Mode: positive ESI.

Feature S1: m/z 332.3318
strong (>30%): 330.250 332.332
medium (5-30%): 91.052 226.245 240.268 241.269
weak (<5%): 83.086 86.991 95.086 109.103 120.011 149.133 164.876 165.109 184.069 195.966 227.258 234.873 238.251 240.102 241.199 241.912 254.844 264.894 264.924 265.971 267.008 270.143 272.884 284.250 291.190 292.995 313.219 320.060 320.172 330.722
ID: Best ion formula, uncertain: C23H42N+. Retention time: 544 s.

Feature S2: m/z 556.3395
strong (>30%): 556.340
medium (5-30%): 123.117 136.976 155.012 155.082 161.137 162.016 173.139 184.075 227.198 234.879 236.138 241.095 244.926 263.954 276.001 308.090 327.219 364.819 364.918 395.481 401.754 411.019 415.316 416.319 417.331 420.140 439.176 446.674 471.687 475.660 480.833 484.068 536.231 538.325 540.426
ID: Best ion formula, uncertain: C29H51NO7P+. Retention time: 545 s.

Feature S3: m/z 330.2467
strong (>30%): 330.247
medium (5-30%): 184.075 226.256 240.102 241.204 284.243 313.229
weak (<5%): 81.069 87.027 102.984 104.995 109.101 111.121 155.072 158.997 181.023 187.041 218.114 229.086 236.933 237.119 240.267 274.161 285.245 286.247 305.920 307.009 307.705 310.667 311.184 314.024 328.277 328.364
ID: Neutral losses: CH2O2 to 284.243. Retention time: 547 s.

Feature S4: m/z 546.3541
strong (>30%): 104.107 [C5H14NO+] 487.281 [C23H45NaO7P+ (C3H9N lost)] 543.345 546.353
medium (5-30%): 86.097 [C5H12N+] 146.981 [C2H5NaO4P+] 184.074 341.305 [C21H41O3+] 488.284 543.847 544.350
weak (<5%): 105.110 162.948 163.017 240.106 342.308 394.776 443.257 489.294 506.295 506.366 507.365 513.803 524.364 529.379 544.847
ID: Probably LPC 18:0, C26H54NO7P, as [M+Na]+. Retention time: 553 s.

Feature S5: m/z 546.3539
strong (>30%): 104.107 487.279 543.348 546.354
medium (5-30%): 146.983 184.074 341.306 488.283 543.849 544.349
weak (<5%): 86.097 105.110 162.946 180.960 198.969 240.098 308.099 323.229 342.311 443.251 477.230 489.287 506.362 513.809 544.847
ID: The ion is C26H54NNaO7P+. Retention time: 556 s.

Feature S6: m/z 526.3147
strong (>30%): 184.074 [C5H15NO4P+] 341.306 [C21H41O3+ (C3H8NO6P lost)] 524.372 526.315 [C24H49NO9P+ (precursor)]
medium (5-30%): 88.040 [C3H6NO2+] 104.107 [C5H14NO+] 106.050 [C3H8NO3+] 173.023 342.309 354.303 [C21H40NO3+ (C3H9O6P lost)] 421.272 [C21H42O6P+ (C3H7NO3 lost)] 508.302
weak (<5%): 86.098 98.985 105.108 125.001 155.013 166.061 185.077 258.112 [C8H21NO6P+] 260.051 267.274 343.315 422.268 [C20H41NO6P+ (C4H8O3 lost)] 506.371 507.365 509.309
ID: The ion is C24H49NO9P+. Likely class: Glycerophospholipids. Retention time: 561 s.

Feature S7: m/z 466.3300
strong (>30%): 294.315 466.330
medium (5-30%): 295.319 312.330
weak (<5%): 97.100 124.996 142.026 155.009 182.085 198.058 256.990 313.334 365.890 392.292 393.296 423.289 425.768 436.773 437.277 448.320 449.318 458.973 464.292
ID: The ion is C23H49NO6P+. This scan alone may not settle the call. Retention time: 566 s.

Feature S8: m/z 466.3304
strong (>30%): 294.316 [C20H40N+ (C3H9O6P lost)] 466.331 [C23H49NO6P+ (precursor)]
medium (5-30%): 155.009 295.315 312.325 367.199 423.285 436.780 448.321 [C23H47NO5P+ (H2O lost)]
weak (<5%): 84.080 95.088 128.008 136.934 170.026 184.072 192.959 198.052 241.054 255.998 294.720 313.330 319.654 331.141 336.292 344.197 368.198 371.192 376.033 390.700 392.295 [C20H43NO4P+ (C3H6O2 lost)] 402.203 404.653 404.801 420.334 426.243 447.253
ID: A weak lead: LPE O-18:1, C23H48NO6P, [M+H]+. Retention time: 568 s.

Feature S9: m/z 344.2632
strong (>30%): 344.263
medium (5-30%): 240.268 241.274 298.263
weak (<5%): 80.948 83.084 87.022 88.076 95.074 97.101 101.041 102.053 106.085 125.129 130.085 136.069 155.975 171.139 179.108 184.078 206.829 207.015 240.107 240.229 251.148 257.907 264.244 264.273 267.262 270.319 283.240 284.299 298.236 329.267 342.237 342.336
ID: No confident match or formula. Retention time: 568 s.

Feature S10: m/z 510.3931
strong (>30%): 104.108 [C5H14NO+] 510.392 [C26H57NO6P+ (precursor)]
medium (5-30%): 86.097 [C5H12N+] 124.999 [C2H6O4P+] 184.076 508.374
weak (<5%): 87.097 105.114 105.890 142.896 149.076 170.049 174.899 185.073 204.866 210.981 221.031 221.079 231.052 234.781 240.035 281.886 293.168 308.794 310.333 340.288 367.214 367.326 367.420 377.221 416.149 439.782 476.711 496.218 507.319 508.319
ID: A weak lead: LPC O-18:0, C26H56NO6P, [M+H]+. Retention time: 569 s.

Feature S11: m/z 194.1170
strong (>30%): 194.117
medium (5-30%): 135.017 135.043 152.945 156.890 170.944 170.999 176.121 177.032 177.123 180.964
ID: Best ion formula, uncertain: C11H16NO2+. This scan alone may not settle the call. Retention time: 571 s.

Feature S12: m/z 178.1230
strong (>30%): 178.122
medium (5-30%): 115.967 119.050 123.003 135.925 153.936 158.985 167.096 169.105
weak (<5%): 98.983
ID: The ion is C11H16NO+. This scan alone may not settle the call. Retention time: 572 s.

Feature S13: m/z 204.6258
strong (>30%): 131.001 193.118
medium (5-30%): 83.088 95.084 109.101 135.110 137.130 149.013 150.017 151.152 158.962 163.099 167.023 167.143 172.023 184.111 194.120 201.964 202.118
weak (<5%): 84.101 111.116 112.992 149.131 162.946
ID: No confident match or formula. Retention time: 576 s.

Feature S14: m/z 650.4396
strong (>30%): 184.073 [C5H15NO4P+] 650.440 [C33H65NO9P+ (precursor)]
medium (5-30%): 185.078
weak (<5%): 86.098
ID: A weak lead: PC 25:1;O, C33H64NO9P, [M+H]+. This scan alone may not settle the call. Retention time: 579 s.

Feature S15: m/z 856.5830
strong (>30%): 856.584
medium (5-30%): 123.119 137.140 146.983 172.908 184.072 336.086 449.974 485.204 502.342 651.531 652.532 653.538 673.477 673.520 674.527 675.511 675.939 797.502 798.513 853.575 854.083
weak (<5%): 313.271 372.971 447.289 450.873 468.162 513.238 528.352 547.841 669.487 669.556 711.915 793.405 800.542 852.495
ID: Probably PC 40:6, C48H84NO8P, as [M+Na]+. Retention time: 582 s.

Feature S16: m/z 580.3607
strong (>30%): 439.343 [C26H47O5+ (C2H8NO4P lost)] 580.359 [C28H55NO9P+ (precursor)]
medium (5-30%): 99.044 [C5H7O2+] 173.082 [C8H13O4+] 184.077 [C12H10NO+] 440.345
weak (<5%): 95.084 127.151 139.117 142.090 145.050 162.027 179.051 186.084 205.103 215.139 267.266 285.855 337.209 356.111 358.184 396.854 413.280 436.775 439.276 441.357 443.444 472.667 475.660 478.204 506.359 545.704 562.363 564.414 577.399 578.391
ID: Best ion formula, uncertain: C28H55NO9P+. Retention time: 583 s.

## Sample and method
Organism or sample type: Mus musculus
MS platform: Bruker impact HD (Q-TOF)
Study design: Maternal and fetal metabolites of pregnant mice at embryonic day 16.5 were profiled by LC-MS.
This injection: time: embryonic day 16.5
Study: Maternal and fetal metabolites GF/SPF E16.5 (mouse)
